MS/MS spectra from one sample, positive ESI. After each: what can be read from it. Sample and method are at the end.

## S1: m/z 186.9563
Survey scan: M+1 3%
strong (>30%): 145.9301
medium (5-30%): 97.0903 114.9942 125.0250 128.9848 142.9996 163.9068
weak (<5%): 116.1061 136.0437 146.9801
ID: Reads as inorganic or metal-containing ion. This scan alone may not settle the call. Estimated probability 0.78. RT 2.7 min. Energy setting: 35.

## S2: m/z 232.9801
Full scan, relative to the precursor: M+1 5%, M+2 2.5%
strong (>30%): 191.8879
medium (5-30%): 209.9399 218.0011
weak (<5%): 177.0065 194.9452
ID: Reads as inorganic or metal-containing ion. Estimated probability 0.80. RT 2.7 min. Energy setting: 35.

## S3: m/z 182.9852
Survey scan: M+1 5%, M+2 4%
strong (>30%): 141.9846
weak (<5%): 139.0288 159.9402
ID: Reads as inorganic or metal-containing ion. This scan alone may not settle the call. Estimated probability 0.78. RT 2.7 min. Energy setting: 35.

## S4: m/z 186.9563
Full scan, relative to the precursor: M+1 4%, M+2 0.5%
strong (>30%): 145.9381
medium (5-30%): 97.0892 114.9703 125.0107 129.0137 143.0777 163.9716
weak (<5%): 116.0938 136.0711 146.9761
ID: Reads as inorganic or metal-containing ion. Estimated probability 0.80. RT 2.8 min. Energy setting: 35.

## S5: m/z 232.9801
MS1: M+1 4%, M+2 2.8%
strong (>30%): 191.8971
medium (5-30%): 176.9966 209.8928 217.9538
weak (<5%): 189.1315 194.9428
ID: Reads as inorganic or metal-containing ion. Estimated probability 0.65. RT 2.8 min. Energy setting: 35.

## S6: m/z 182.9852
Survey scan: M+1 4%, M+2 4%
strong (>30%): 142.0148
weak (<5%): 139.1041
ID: Reads as inorganic or metal-containing ion. This scan alone may not settle the call. Estimated probability 0.78. RT 2.8 min. Energy setting: 35.

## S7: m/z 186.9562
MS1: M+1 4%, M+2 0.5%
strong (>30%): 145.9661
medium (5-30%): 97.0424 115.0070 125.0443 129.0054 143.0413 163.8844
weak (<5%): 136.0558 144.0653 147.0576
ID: Reads as inorganic or metal-containing ion. This scan alone may not settle the call. Estimated probability 0.78. RT 2.8 min. Energy setting: 35.

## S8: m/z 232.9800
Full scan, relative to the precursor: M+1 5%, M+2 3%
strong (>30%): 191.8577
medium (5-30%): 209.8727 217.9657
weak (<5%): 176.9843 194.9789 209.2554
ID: Reads as inorganic or metal-containing ion. Estimated probability 0.80. RT 2.8 min. Energy setting: 35.

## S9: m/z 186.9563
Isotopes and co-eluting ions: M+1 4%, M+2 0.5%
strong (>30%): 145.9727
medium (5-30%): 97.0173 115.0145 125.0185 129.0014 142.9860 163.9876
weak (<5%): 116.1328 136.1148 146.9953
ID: Reads as inorganic or metal-containing ion. This scan alone may not settle the call. Estimated probability 0.78. RT 2.8 min. Energy setting: 35.

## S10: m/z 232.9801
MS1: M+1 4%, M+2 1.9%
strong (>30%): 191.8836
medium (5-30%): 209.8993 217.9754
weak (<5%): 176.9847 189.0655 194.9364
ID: Reads as inorganic or metal-containing ion. This scan alone may not settle the call. Estimated probability 0.78. RT 2.9 min. Energy setting: 35.

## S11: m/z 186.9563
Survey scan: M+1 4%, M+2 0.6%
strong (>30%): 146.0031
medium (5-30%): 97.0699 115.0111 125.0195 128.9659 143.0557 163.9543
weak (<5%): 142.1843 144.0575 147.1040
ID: Reads as inorganic or metal-containing ion. This scan alone may not settle the call. Estimated probability 0.78. RT 2.9 min. Energy setting: 35.

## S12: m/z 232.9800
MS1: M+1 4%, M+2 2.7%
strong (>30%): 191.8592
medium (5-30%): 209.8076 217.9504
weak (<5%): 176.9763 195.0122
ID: Reads as inorganic or metal-containing ion. Estimated probability 0.80. RT 2.9 min. Energy setting: 35.

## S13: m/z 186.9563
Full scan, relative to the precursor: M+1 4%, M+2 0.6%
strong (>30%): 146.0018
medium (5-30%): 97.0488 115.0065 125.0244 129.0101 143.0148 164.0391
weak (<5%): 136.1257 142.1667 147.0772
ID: Reads as inorganic or metal-containing ion. This scan alone may not settle the call. Estimated probability 0.78. RT 2.9 min. Energy setting: 35.

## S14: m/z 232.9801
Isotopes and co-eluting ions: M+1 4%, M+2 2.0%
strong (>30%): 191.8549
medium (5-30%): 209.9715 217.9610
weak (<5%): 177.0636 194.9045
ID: Reads as inorganic or metal-containing ion. Estimated probability 0.65. RT 2.9 min. Energy setting: 35.

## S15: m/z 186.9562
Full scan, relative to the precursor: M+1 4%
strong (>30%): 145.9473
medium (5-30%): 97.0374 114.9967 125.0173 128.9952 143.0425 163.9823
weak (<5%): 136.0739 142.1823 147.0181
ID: Reads as inorganic or metal-containing ion. This scan alone may not settle the call. Estimated probability 0.78. RT 3.0 min. Energy setting: 35.

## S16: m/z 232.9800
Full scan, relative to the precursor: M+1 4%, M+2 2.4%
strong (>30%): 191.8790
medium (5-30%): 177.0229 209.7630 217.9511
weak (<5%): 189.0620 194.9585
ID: Reads as inorganic or metal-containing ion. Estimated probability 0.65. RT 3.0 min. Energy setting: 35.

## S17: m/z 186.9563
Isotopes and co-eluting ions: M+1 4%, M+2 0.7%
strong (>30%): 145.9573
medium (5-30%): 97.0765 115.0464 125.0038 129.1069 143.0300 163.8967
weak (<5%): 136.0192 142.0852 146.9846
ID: Reads as inorganic or metal-containing ion. This scan alone may not settle the call. Estimated probability 0.78. RT 3.0 min. Energy setting: 35.

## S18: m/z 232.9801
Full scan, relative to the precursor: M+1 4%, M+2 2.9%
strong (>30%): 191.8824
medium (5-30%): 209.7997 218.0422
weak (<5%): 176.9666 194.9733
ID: Reads as inorganic or metal-containing ion. Estimated probability 0.80. RT 3.0 min. Energy setting: 35.

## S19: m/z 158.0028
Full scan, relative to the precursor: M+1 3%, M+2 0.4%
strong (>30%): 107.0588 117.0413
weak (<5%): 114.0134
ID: Reads as inorganic or metal-containing ion. This scan alone may not settle the call. Estimated probability 0.78. RT 3.0 min. Energy setting: 35.

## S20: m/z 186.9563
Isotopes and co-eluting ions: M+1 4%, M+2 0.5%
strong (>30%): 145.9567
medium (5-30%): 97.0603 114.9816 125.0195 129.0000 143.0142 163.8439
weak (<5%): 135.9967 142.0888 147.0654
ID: Reads as inorganic or metal-containing ion. This scan alone may not settle the call. Estimated probability 0.78. RT 3.0 min. Energy setting: 35.

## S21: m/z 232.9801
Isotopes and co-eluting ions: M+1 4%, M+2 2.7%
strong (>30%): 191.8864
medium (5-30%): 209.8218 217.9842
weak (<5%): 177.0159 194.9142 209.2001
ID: Reads as inorganic or metal-containing ion. This scan alone may not settle the call. Estimated probability 0.78. RT 3.0 min. Energy setting: 35.

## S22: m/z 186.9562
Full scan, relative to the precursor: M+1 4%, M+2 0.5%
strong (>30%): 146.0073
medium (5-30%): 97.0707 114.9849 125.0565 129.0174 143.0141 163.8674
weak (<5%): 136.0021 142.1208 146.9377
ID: Reads as inorganic or metal-containing ion. This scan alone may not settle the call. Estimated probability 0.78. RT 3.1 min. Energy setting: 35.

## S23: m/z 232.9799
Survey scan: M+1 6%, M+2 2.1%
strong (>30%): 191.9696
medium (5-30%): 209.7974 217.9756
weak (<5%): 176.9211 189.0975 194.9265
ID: Reads as inorganic or metal-containing ion. This scan alone may not settle the call. Estimated probability 0.78. RT 3.1 min. Energy setting: 35.

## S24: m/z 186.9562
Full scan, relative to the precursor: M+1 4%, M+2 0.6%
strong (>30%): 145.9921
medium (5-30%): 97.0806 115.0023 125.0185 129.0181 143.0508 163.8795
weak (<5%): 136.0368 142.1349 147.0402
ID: Reads as inorganic or metal-containing ion. This scan alone may not settle the call. Estimated probability 0.78. RT 3.1 min. Energy setting: 35.

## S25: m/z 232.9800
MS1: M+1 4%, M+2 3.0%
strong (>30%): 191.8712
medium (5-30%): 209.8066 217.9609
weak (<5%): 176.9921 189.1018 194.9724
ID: Reads as inorganic or metal-containing ion. Estimated probability 0.65. RT 3.1 min. Energy setting: 35.

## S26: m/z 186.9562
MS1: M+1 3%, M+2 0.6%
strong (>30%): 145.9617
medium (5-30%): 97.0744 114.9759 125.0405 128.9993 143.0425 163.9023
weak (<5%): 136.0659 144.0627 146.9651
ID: Reads as inorganic or metal-containing ion. This scan alone may not settle the call. Estimated probability 0.78. RT 3.2 min. Energy setting: 35.

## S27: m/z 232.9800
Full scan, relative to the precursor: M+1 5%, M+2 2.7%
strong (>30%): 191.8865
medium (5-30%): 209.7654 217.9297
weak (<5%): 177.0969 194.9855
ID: Reads as inorganic or metal-containing ion. Estimated probability 0.65. RT 3.2 min. Energy setting: 35.

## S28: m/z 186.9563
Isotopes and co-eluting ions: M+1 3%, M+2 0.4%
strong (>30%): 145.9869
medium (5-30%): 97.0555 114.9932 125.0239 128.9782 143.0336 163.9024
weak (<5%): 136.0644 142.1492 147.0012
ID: Reads as inorganic or metal-containing ion. This scan alone may not settle the call. Estimated probability 0.78. RT 3.2 min. Energy setting: 35.

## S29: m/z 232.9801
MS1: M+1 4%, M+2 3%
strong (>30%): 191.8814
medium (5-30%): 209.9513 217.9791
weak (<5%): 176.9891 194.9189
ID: Reads as inorganic or metal-containing ion. Estimated probability 0.65. RT 3.2 min. Energy setting: 35.

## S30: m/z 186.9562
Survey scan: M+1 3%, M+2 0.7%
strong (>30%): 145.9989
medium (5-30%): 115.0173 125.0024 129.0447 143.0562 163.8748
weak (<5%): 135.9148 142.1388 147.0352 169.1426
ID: Reads as inorganic or metal-containing ion. This scan alone may not settle the call. Estimated probability 0.78. RT 3.2 min. Energy setting: 35.

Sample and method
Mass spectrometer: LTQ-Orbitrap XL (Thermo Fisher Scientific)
Sample metadata: blank injection
Dataset: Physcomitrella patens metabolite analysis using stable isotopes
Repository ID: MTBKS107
